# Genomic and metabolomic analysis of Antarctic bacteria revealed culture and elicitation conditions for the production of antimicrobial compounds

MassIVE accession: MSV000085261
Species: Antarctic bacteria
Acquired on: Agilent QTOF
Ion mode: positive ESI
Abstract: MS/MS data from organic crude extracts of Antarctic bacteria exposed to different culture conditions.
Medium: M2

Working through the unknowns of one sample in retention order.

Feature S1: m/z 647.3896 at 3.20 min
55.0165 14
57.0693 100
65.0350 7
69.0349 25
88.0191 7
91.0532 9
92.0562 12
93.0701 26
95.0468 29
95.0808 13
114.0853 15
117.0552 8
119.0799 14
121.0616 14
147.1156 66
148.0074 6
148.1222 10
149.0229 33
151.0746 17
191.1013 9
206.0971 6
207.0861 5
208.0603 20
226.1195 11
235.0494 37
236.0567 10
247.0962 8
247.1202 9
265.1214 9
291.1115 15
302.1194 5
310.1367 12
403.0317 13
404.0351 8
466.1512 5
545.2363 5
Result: Small ions: 119.0799 C4H11N2O2+, 93.0701 C7H9+, 69.0349 C4H5O+, 57.0693 C4H9+, 55.0165 C3H3O+.

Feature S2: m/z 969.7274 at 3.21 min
57.0694 20 C4H9+
67.0527 16
69.0694 13 C5H9+
71.0473 7 C4H7O+
71.0818 16
79.0531 7
80.0553 5
81.0664 17
83.0856 7 C6H11+
85.0304 5
85.1004 8 C6H13+
89.0343 10
97.0646 9 C6H9O+
97.0973 8
99.0783 8
105.0680 7
107.0829 8
121.0996 6
135.1128 9
149.0958 8 C10H13O+
167.1044 6
189.1257 7
214.1474 8
335.2165 100 C18H32NaO4+
336.2223 22
337.2274 6
349.1917 5
362.1947 7
657.4944 30
658.5128 16
659.4995 5
685.4592 37 C39H66NaO8+
686.4587 14
687.4517 9
928.3830 6
969.7305 7 C57H102NaO10+ (precursor)
Result: Tentative composition C57H102NaO10+.

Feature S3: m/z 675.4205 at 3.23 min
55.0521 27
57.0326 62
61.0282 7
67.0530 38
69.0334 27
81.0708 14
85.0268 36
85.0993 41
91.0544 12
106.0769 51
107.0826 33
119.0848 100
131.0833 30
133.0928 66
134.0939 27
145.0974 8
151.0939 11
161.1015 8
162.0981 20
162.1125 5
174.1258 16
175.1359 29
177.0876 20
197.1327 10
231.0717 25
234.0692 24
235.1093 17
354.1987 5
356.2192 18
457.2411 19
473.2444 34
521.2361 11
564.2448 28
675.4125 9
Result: Small ions: 91.0544 C7H7+, 85.0993 C6H13+, 81.0708 C6H9+, 61.0282 C2H5O2+, 57.0326 C3H5O+.

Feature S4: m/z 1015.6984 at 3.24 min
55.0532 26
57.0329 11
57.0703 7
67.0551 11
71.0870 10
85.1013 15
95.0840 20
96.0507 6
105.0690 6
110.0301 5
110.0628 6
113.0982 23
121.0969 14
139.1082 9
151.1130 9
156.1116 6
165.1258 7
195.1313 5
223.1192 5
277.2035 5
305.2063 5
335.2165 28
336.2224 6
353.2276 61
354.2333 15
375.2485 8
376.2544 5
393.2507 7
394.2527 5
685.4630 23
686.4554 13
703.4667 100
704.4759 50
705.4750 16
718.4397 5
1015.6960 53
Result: Small ions: 85.1013 C6H13+, 67.0551 C5H7+, 57.0703 C4H9+, 57.0329 C3H5O+, 55.0532 C4H7+.

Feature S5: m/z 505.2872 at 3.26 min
55.0544 3
57.0696 100 C4H9+
58.0735 9
73.0448 2
77.0374 20 C6H5+
91.0528 12 C7H7+
93.0595 3
95.0458 7
105.0686 6 C8H9+
106.0696 5
117.0677 6
119.0884 2
127.0354 5
131.0793 5
132.0784 3
146.0963 2
147.1129 4
153.9117 3
156.9826 5
168.0523 5
168.0878 2
174.1217 3
181.0326 5
186.9966 12
187.9981 4
197.1036 3
209.0991 3
215.0258 15
216.0231 3
222.1078 4
233.0329 9
234.0330 2
342.3136 3
363.0601 4
Result: Tentative composition C29H46O3PS+.
Ranked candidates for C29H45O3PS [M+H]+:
CSP(=O)(Oc1ccc(C(C)(C)C)cc1C(C)(C)C)Oc1ccc(C(C)(C)C)cc1C(C)(C)C (in silico) (15%)
none of these (85%)

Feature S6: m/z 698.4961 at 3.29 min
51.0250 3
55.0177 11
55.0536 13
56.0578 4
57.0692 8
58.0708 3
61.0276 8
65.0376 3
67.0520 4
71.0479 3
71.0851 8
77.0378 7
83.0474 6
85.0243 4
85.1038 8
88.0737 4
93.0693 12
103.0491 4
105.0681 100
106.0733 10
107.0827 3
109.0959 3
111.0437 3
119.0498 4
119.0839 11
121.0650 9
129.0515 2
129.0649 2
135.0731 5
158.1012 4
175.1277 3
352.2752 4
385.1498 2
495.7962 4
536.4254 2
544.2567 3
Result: Small ions: 71.0851 C5H11+, 61.0276 C2H5O2+, 57.0692 C4H9+, 55.0536 C4H7+, 55.0177 C3H3O+.

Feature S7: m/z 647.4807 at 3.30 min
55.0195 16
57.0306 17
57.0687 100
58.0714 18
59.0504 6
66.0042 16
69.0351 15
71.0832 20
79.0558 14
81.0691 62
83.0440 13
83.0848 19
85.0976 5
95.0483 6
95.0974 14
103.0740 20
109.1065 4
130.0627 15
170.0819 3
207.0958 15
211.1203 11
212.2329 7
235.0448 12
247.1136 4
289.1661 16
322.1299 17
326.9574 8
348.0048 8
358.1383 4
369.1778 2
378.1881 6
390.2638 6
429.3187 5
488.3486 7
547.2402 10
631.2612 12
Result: Small ions: 83.0848 C6H11+, 59.0504 C3H7O+, 57.0687 C4H9+.

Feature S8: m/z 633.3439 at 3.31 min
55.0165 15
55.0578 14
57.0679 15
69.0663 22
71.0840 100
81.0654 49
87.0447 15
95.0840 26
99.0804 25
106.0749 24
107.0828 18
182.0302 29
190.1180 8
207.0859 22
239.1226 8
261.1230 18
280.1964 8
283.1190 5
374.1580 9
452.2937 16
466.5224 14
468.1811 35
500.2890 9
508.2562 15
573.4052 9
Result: The ion is C40H51NaO3P+. Another ion of the same compound would help confirm this.

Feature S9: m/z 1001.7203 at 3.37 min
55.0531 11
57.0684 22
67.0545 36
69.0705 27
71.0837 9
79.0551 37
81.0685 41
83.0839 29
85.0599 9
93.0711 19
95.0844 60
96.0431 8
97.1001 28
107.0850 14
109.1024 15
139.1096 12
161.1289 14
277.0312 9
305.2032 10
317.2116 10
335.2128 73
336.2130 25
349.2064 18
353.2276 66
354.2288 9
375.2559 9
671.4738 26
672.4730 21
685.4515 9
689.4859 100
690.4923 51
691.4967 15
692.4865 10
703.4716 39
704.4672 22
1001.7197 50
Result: Small ions: 109.1024 C8H13+, 97.1001 C7H13+, 93.0711 C7H9+, 83.0839 C6H11+, 79.0551 C6H7+, 71.0837 C5H11+, 69.0705 C5H9+, 67.0545 C5H7+, 57.0684 C4H9+, 55.0531 C4H7+.

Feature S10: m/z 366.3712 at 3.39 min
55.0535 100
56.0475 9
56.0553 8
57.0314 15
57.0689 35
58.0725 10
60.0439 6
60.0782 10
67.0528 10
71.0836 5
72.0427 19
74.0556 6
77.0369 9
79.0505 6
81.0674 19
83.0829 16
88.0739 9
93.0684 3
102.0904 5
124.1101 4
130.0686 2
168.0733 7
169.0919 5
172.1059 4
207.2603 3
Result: Candidate ion formulas, none certain: C24H48NO+ (48% of fragment height). The first would be C24H47NO as [M+H]+. Assuming C24H48NO+: fragments: 102.0904 C5H12NO+, 88.0739 C4H10NO+, 77.0369 C6H5+, 72.0427 C3H6NO+, 67.0528 C5H7+, 60.0439 C2H6NO+, 57.0689 C4H9+, 55.0535 C4H7+.

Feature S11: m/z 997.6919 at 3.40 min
55.0539 19 C4H7+
57.0314 21
57.0692 28 C4H9+
59.0472 24
67.0519 36
69.0683 36 C5H9+
71.0855 44 C5H11+
81.0692 38 C6H9+
85.0623 19
93.0724 21
95.0824 39
96.0430 22
105.0685 19
107.0848 20 C8H11+
109.0962 16
110.0610 18
121.1011 41 C9H13+
181.1126 17
211.1172 21 C8H19O6+
277.2083 17
335.2139 77
349.1958 100
350.1926 21
353.2222 22
375.2475 23 C21H36NaO4+
671.4758 71 C37H67O10+
672.4741 23
685.4562 58
686.4633 49
689.4913 20
699.4228 32
699.4482 26
700.4399 41
701.4529 19
703.4703 20
997.6989 21 C57H98NaO12+ (precursor)
Result: Likely formula C57H98O12 ([M+Na]+, ion C57H98NaO12+). Likely class: Glycerolipids.

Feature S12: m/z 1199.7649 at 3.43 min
67.0517 4
73.0457 10
74.0412 5
147.0620 4
169.0733 8
171.1230 4
177.1003 5
181.0575 2
190.1526 4
200.1560 2
207.0290 3 C10H7O5+
219.1720 56
220.1759 12
221.0854 8
233.1926 2
281.0569 3
282.0476 2
326.9636 4
335.2244 2
341.0161 5 C13H9O11+
353.2171 3 C16H33O8+
355.0623 3
400.9872 3
459.1506 2
578.4510 2
583.3338 3
590.2299 2
703.4091 4
899.5866 4
921.5764 16
922.5706 14
922.6892 2
923.5683 2
945.7153 3
1169.7545 2 C72H106NaO11+ loss of CH2O
1199.7638 100 C73H108NaO12+ (precursor)
Result: Likely Antioxidant 1010, CC(C)(C)c1cc(CCC(=O)OCC(COC(=O)CCc2cc(C(C)(C)C)c(O)c(C(C)(C)C)c2)(COC(=O)CCc2cc(C(C)(C)C)c(O)c(C(C)(C)C)c2)COC(=O)CCc2cc(C(C)(C)C)c(O)c(C(C)(C)C)c2)cc(C(C)(C)C)c1O (C73H108O12, [M+Na]+). Likely class: Carboxylic acids and derivatives. A better scan would help confirm this.
Ranked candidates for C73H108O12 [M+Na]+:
Antioxidant 1010, CC(C)(C)c1cc(CCC(=O)OCC(COC(=O)CCc2cc(C(C)(C)C)c(O)c(C(C)(C)C)c2)(COC(=O)CCc2cc(C(C)(C)C)c(O)c(C(C)(C)C)c2)COC(=O)CCc2cc(C(C)(C)C)c(O)c(C(C)(C)C)c2)cc(C(C)(C)C)c1O (86%)
none of these (14%)

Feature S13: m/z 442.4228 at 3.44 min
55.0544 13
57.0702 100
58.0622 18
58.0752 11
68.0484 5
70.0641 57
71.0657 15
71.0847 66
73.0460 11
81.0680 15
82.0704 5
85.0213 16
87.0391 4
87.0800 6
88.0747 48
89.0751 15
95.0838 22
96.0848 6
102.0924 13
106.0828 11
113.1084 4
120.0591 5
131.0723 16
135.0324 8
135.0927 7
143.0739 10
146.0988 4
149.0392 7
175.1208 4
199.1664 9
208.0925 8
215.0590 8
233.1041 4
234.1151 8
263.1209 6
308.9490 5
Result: Candidate ion formulas, none certain: C27H56NO3+ (65% of fragment height). The first would be C27H55NO3 as [M+H]+. Assuming C27H56NO3+: fragments: 102.0924 C5H12NO+, 95.0838 C7H11+, 88.0747 C4H10NO+, 87.0800 C5H11O+, 81.0680 C6H9+, 71.0847 C5H11+, 70.0641 C4H8N+, 68.0484 C4H6N+, 57.0702 C4H9+, 55.0544 C4H7+.

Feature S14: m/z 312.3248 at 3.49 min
53.0365 12
55.0188 54 C3H3O+
55.0530 54 C4H7+
56.0505 23 C3H6N+
57.0321 23 C3H5O+
57.0691 64 C4H9+
58.0626 24
61.0835 21
65.0367 44
67.0506 36
71.9637 15
72.0445 100 C3H6NO+
79.0501 9
100.0721 55
114.0924 12 C6H12NO+
Result: Likely formula C20H41NO ([M+H]+, ion C20H42NO+).

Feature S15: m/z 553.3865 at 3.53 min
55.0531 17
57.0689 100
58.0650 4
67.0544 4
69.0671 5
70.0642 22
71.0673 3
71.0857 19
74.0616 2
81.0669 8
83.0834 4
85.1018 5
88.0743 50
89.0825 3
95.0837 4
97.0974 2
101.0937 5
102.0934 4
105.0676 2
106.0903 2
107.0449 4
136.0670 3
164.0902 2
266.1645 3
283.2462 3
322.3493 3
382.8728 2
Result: Small ions: 88.0743 C4H10NO+, 85.1018 C6H13+, 71.0857 C5H11+, 70.0642 C4H8N+, 57.0689 C4H9+, 55.0531 C4H7+.
